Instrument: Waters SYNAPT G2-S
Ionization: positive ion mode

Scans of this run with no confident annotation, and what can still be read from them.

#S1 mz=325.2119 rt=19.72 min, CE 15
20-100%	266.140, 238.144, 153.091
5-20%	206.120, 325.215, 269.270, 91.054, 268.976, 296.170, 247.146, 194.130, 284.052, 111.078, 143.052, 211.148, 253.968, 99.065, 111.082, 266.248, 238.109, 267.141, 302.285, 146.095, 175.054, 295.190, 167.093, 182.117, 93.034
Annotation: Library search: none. Candidate ion formulas, none certain: C17H29N2O4+ (53% of fragment height). Mass differences fit C3H9N to 266.140. Small ions: 111.082 C7H11O+.

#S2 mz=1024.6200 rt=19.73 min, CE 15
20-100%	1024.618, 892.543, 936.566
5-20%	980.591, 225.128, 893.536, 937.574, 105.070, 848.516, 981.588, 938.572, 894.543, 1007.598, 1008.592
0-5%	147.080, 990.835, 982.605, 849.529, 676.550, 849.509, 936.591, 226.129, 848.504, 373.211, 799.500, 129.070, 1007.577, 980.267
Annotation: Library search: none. No confident formula. Mass differences fit NH3 to 1007.598, C2H2O to 982.605.

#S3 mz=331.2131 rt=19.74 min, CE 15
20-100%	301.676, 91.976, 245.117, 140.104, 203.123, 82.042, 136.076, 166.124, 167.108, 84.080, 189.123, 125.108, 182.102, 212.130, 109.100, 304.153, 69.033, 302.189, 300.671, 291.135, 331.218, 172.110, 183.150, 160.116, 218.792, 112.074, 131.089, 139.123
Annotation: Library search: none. No confident formula. Small ions: 139.123 C8H15N2+, 125.108 C7H13N2+, 84.080 C5H10N+. Often a marker: 84.080 (lysine or pipecolate immonium); isomers are possible.

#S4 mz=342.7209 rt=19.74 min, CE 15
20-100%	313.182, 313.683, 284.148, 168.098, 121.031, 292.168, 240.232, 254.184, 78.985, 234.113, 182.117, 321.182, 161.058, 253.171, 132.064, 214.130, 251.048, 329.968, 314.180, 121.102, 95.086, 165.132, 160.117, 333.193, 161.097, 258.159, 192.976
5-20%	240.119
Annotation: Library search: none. No confident formula. Small ions: 132.064 C5H10NO3+, 121.102 C9H13+, 95.086 C7H11+. The spectrum may be mixed.

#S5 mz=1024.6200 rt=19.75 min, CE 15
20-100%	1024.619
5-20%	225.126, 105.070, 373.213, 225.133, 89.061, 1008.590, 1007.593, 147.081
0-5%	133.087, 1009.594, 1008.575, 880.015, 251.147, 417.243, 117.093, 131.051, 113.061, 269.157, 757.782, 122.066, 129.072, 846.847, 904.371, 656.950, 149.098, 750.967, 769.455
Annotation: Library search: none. No confident formula. Mass differences fit NH3 to 1007.593. Small ions: 89.061 C4H9O2+. Often a marker: 89.061 (polyethylene glycol unit); isomers are possible.

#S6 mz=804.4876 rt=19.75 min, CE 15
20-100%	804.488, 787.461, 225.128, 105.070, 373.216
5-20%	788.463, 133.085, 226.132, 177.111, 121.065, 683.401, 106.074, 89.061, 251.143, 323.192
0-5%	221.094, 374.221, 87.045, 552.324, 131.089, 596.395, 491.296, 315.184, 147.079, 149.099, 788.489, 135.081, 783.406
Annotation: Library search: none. No confident formula. Mass differences fit NH3 to 787.461. Small ions: 89.061 C4H9O2+, 87.045 C4H7O2+. Often a marker: 89.061 (polyethylene glycol unit); isomers are possible.

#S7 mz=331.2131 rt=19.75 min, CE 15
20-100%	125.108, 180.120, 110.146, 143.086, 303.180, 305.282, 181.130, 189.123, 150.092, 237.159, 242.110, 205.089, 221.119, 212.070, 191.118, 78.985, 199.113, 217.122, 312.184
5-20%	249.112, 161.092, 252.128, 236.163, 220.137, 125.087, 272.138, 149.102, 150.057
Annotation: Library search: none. No confident formula. Mass differences fit C2H4 to 303.180, C3H9N to 272.138. Small ions: 125.108 C7H13N2+.

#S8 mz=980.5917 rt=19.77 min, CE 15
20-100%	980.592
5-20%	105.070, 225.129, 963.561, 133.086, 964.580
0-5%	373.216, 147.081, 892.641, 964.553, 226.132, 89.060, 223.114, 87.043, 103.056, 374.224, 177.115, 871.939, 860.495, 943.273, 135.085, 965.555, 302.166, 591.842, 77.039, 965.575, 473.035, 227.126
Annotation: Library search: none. No confident formula. Mass differences fit NH3 to 963.561. Small ions: 89.060 C4H9O2+, 87.043 C4H7O2+. Often a marker: 89.060 (polyethylene glycol unit); isomers are possible.

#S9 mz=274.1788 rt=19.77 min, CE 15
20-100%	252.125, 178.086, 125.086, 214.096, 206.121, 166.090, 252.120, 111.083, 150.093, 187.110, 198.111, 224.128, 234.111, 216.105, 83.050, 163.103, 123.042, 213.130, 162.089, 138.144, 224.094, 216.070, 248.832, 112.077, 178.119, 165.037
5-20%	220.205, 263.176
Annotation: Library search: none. No confident formula. The spectrum may be mixed.

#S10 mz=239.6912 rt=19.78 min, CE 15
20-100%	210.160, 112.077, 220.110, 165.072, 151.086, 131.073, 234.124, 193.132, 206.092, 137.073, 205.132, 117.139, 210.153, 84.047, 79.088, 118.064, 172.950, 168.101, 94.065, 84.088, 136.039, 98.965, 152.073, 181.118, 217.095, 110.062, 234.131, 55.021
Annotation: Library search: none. No confident formula.

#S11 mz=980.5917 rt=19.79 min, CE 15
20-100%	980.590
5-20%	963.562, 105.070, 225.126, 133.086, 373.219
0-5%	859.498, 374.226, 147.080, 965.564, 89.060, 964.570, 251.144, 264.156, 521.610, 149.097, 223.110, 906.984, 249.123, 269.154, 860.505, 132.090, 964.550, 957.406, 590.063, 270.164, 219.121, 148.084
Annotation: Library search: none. No confident formula. Mass differences fit NH3 to 963.562. Small ions: 89.060 C4H9O2+. Often a marker: 89.060 (polyethylene glycol unit); isomers are possible.

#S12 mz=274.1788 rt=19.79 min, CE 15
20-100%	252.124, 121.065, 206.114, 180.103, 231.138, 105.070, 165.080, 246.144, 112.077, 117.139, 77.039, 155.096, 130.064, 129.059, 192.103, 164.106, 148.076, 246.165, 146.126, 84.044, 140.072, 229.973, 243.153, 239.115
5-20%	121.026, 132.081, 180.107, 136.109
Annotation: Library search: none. No confident formula. Mass differences fit C5H8 to 206.114. Small ions: 117.139 C6H17N2+, 112.077 C6H10NO+. The spectrum may be mixed.

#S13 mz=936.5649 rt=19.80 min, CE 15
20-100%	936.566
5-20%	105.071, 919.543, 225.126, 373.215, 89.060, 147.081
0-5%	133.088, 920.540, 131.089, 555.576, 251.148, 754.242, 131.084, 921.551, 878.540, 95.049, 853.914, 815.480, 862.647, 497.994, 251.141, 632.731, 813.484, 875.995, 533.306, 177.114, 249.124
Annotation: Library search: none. No confident formula. Mass differences fit NH3 to 919.543. Small ions: 89.060 C4H9O2+. Often a marker: 89.060 (polyethylene glycol unit); isomers are possible.

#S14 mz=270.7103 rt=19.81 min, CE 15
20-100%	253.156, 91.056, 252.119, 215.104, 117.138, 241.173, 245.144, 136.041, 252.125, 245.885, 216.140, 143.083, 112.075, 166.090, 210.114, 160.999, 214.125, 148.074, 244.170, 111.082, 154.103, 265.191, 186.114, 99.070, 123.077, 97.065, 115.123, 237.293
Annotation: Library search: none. No confident formula. The spectrum may be mixed.

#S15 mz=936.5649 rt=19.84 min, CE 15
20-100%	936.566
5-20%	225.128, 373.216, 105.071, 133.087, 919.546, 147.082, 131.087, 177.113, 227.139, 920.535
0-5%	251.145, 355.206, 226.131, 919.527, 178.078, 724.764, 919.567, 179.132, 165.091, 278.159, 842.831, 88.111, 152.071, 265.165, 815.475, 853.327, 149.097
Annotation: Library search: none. No confident formula. Small ions: 88.111 C5H14N+.

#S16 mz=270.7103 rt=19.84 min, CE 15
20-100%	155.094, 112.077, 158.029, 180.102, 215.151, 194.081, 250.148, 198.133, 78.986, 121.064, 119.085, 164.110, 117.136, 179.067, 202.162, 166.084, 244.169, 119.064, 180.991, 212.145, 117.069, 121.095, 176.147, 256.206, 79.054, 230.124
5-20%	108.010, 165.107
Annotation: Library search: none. No confident formula. The spectrum may be mixed.

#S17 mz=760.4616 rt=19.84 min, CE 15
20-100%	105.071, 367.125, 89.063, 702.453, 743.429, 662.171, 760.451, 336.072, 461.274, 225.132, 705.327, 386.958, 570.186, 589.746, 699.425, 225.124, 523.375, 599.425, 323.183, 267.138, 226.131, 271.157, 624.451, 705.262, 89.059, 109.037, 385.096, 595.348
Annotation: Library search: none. No confident formula. Mass differences fit NH3 to 743.429. Small ions: 89.059 C4H9O2+. Often a marker: 89.059 (polyethylene glycol unit); isomers are possible.

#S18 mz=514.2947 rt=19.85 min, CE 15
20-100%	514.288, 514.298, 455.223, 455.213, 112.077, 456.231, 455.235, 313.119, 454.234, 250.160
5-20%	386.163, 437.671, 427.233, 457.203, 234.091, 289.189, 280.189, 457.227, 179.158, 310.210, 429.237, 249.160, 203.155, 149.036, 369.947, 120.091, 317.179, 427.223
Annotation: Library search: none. No confident formula. Mass differences fit C3H9N to 455.223. Small ions: 112.077 C6H10NO+.

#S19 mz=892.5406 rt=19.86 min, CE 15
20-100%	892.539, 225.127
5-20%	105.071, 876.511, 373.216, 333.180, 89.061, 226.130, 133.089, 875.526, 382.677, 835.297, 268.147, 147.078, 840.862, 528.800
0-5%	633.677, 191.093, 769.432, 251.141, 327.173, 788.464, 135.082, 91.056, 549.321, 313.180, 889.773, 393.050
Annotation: Best ion formula, uncertain: C48H78NO14+. This spectrum alone may not be enough to confirm it. Confidence 0.78.
